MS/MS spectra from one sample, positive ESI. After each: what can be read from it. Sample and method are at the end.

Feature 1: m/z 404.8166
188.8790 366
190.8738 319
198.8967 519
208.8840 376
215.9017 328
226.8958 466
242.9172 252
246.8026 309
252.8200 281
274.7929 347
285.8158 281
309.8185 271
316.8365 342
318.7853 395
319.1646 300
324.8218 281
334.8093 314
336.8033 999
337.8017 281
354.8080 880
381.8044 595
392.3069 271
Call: Likely inorganic or metal-containing ion. Estimated probability 0.65. tR 10.5 min.

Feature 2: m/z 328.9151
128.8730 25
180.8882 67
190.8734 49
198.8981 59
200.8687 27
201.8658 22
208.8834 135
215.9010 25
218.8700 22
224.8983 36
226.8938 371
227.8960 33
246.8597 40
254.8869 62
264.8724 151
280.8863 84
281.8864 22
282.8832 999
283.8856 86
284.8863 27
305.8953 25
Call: Likely inorganic or metal-containing ion. Estimated probability 0.80. tR 10.5 min.

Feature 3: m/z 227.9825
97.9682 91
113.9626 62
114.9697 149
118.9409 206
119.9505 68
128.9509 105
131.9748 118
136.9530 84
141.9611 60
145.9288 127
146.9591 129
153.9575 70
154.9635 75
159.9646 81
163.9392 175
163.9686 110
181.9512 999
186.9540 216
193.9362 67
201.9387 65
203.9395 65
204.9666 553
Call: Likely inorganic or metal-containing ion. Estimated probability 0.80. tR 10.5 min.

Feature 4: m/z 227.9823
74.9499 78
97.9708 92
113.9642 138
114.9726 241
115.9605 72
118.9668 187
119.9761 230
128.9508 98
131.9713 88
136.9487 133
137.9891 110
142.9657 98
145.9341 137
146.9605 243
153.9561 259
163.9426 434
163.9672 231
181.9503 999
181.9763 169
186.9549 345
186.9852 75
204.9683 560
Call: Likely inorganic or metal-containing ion. Estimated probability 0.80. tR 10.5 min.

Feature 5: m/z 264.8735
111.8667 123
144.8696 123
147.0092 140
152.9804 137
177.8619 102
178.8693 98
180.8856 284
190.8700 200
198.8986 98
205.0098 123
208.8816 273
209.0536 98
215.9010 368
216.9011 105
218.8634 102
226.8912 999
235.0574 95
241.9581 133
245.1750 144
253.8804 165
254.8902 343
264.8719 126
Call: Likely inorganic or metal-containing ion. Estimated probability 0.65. tR 10.5 min.

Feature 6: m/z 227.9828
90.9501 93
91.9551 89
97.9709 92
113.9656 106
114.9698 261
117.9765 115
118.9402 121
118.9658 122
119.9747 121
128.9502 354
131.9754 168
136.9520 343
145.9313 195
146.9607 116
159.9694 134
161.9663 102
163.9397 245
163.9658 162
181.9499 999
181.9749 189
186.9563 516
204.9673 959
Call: Likely inorganic or metal-containing ion. Estimated probability 0.80. tR 10.6 min.

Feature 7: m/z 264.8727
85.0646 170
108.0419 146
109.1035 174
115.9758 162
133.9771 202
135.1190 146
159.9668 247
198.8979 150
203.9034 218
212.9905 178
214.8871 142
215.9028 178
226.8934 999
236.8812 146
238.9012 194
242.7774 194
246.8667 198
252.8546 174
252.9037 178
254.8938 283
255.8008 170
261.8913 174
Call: Likely inorganic or metal-containing ion. Estimated probability 0.65. tR 10.6 min.

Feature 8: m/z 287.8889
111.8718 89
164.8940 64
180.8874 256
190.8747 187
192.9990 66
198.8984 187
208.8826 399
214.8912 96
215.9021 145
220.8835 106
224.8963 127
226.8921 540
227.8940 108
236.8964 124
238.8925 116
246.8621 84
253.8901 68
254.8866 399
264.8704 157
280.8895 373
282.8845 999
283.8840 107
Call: Likely inorganic or metal-containing ion. Estimated probability 0.80. tR 10.6 min.

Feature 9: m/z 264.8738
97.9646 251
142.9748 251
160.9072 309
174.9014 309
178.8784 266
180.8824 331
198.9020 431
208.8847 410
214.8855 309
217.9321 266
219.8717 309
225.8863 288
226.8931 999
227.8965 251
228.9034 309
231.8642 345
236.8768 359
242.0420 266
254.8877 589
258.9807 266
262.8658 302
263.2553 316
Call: Likely inorganic or metal-containing ion. Estimated probability 0.65. tR 10.6 min.

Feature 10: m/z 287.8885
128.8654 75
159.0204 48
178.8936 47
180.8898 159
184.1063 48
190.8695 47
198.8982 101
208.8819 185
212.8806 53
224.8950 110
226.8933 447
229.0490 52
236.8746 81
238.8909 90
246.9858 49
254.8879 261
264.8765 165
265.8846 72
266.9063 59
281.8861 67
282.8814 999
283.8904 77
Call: Likely inorganic or metal-containing ion. Estimated probability 0.80. tR 10.6 min.

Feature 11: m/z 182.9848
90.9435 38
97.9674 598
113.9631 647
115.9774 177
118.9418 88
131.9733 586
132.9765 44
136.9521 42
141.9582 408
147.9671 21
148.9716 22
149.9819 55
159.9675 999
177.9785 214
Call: Likely inorganic or metal-containing ion. Estimated probability 0.80. tR 10.6 min.

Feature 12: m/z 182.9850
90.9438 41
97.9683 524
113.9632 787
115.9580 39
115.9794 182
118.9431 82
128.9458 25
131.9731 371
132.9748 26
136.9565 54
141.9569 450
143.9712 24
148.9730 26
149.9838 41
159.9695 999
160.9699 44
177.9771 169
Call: Likely inorganic or metal-containing ion. Estimated probability 0.80. tR 10.6 min.

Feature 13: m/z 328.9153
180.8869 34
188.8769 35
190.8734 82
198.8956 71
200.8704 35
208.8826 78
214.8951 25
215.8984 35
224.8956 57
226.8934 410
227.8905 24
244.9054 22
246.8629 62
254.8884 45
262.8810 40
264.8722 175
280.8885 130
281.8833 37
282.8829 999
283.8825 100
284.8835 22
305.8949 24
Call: Likely inorganic or metal-containing ion. Estimated probability 0.80. tR 10.7 min.

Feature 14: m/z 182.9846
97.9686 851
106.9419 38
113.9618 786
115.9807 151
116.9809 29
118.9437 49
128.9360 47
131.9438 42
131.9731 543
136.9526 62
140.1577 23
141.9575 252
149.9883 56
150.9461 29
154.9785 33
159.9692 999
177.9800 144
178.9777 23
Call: Likely inorganic or metal-containing ion. Estimated probability 0.80. tR 10.7 min.

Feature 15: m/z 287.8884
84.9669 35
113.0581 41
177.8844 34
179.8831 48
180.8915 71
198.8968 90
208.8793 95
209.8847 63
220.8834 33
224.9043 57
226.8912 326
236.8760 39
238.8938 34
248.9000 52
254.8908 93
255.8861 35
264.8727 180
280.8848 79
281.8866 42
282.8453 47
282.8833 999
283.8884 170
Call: Likely inorganic or metal-containing ion. Estimated probability 0.80. tR 10.7 min.

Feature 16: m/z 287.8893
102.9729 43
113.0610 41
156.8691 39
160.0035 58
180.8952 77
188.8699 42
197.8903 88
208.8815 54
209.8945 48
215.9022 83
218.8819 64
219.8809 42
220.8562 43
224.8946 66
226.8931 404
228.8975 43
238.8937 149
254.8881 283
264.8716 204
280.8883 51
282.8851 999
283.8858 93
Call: Likely inorganic or metal-containing ion. Estimated probability 0.80. tR 10.7 min.

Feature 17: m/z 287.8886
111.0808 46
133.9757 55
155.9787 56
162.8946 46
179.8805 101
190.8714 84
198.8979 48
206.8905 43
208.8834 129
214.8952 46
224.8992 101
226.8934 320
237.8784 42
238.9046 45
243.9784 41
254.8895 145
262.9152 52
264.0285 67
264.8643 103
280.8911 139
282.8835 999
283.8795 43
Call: Likely inorganic or metal-containing ion. Estimated probability 0.80. tR 10.7 min.

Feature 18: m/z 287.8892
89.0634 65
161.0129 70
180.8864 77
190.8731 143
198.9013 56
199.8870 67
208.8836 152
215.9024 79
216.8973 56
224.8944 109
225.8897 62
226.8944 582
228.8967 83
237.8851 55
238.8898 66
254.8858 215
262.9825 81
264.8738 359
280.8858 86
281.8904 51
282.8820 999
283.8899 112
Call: Likely inorganic or metal-containing ion. Estimated probability 0.80. tR 10.7 min.

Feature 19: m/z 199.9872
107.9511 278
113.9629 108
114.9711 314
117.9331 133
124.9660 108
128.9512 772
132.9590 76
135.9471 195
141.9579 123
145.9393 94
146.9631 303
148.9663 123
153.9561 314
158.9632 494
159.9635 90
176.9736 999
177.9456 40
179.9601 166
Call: Likely inorganic or metal-containing ion. Estimated probability 0.80. tR 10.7 min.

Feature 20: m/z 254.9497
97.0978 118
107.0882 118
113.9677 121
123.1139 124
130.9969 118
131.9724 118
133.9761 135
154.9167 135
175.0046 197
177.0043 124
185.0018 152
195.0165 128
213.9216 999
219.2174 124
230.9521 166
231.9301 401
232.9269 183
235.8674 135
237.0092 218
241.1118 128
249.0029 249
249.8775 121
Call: Likely inorganic or metal-containing ion. A better scan would help confirm this. Estimated probability 0.78. tR 10.7 min.

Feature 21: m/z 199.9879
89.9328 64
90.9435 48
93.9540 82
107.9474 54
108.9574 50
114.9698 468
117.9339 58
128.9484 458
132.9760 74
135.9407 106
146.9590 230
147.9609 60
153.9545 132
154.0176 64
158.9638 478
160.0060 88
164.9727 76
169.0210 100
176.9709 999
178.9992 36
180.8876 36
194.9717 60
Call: Likely inorganic or metal-containing ion. Estimated probability 0.80. tR 10.7 min.

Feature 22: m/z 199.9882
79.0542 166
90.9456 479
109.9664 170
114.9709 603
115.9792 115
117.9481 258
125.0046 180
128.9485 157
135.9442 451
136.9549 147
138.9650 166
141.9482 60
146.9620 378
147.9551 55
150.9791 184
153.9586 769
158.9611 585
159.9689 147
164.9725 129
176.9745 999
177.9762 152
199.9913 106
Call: Likely inorganic or metal-containing ion. Estimated probability 0.80. tR 10.8 min.

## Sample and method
Sample origin: Homo sapiens
Acquired on: maXis
Extract: 90% ethanol-water
Material: feces (swab extract)
Data set: AMG Veg 500 09222016
Keywords: fecal, American Gut, plant eaters
Repository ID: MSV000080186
